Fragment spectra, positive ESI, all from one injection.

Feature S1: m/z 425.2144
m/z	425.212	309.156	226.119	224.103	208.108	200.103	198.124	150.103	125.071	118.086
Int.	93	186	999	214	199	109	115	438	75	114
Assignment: Main product ions: 226.119 C10H16N3O3+, 224.103 C10H14N3O3+, 208.108 C10H14N3O2+, 150.103 C8H12N3+. Tentative composition C18H29N6O6+. Eluted at 0.7 min.

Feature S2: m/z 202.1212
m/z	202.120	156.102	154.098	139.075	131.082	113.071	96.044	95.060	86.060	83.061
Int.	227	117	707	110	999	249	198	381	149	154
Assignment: Tentative composition C11H17NNaO+. May be an in-source fragment. Some main peaks are unassigned, so the spectrum may be mixed. Eluted at 0.8 min.

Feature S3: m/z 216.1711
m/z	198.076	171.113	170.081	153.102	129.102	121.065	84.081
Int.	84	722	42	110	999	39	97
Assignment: Fragment formulas: 171.113 C8H15N2O2+, 153.102 C8H13N2O+, 129.102 C6H13N2O+. C10H22N3O2+; most likely C10H21N3O2 as [M+H]+. No structure assigned. Eluted at 0.7 min.

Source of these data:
Source: Bacillus subtilis
Instrument: Q Exactive
Preparation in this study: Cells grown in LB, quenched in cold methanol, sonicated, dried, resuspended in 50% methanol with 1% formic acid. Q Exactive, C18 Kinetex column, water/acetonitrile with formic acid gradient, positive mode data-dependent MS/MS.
Dataset: Bacillus-Fungus interaction IV
Repository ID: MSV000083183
